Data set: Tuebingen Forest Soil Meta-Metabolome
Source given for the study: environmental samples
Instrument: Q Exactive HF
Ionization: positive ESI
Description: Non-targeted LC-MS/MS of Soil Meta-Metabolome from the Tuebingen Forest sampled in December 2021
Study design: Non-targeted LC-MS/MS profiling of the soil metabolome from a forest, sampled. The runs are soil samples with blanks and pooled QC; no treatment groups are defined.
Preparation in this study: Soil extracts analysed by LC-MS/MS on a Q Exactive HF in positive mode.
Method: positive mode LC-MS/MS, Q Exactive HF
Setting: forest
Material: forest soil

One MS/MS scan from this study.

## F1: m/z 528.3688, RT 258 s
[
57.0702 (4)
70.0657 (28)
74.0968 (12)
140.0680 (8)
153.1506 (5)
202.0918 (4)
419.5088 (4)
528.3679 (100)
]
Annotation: Fragments with one fitting formula: 74.0968 C4H12N+, 57.0702 C4H9+.
